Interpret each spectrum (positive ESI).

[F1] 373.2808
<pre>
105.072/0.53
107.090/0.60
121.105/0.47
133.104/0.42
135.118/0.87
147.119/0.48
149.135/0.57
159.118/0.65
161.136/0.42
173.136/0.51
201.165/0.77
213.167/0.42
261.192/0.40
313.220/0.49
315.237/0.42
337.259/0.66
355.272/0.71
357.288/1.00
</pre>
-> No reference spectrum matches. No confident formula. Losses from the precursor: H2O to 355.272, 2 H2O to 337.259. Fragments with one fitting formula: 135.118 C10H15+. RT 8.7 min.

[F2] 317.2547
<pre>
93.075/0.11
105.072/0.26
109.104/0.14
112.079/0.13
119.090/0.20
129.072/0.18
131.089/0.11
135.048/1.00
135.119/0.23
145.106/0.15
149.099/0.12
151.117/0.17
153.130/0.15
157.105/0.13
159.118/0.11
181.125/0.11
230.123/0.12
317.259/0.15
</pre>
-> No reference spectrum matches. No confident formula. Fragments with one fitting formula: 135.119 C10H15+. RT 8.7 min.

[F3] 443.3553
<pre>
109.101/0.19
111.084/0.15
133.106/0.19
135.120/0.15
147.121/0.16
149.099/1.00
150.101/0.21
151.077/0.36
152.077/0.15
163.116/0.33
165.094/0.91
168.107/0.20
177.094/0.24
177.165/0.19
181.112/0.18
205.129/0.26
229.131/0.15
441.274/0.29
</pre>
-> Tentative composition C29H47O3+. A better scan would help confirm this. Much of the strong signal is not assigned to this ion. RT 8.7 min.

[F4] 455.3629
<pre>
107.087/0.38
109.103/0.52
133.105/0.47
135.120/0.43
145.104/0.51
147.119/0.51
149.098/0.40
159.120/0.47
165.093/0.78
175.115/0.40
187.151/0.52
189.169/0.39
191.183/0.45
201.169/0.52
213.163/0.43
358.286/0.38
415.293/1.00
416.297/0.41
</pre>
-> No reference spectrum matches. No confident formula. Fragments with one fitting formula: 109.103 C8H13+, 107.087 C8H11+. RT 8.8 min.

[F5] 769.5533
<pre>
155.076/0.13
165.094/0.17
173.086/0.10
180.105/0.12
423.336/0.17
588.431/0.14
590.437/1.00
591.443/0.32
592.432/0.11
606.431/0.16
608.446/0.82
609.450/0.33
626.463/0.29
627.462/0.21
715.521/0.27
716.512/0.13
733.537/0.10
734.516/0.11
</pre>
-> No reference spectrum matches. No confident formula. Losses from the precursor: H2O + NH3 to 734.516, 2 H2O to 733.537, 3 H2O to 715.521. RT 8.9 min.

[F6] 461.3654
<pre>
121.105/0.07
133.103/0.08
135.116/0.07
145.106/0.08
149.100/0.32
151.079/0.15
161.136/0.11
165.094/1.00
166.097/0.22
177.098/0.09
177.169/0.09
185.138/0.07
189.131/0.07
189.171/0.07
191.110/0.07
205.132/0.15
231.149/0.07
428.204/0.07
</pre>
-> Tentative composition C29H49O4+. The call may need more than this one scan. Much of the strong signal is not assigned to this ion. RT 8.9 min.

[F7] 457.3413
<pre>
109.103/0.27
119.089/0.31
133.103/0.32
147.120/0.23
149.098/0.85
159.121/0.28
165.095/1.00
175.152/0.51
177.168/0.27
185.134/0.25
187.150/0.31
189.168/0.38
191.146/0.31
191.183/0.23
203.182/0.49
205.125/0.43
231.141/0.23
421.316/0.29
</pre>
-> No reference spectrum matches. No confident formula. RT 9.0 min.

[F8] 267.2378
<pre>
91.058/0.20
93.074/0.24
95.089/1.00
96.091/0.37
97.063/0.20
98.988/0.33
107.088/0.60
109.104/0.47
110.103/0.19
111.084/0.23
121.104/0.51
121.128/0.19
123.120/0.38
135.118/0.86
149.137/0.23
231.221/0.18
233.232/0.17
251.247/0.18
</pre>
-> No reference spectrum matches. No confident formula. RT 9.1 min.

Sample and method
Species: Homo sapiens
MS platform: maXis
Study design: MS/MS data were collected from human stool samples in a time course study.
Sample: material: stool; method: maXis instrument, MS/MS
Dataset: Human Stool Study from Human Stool
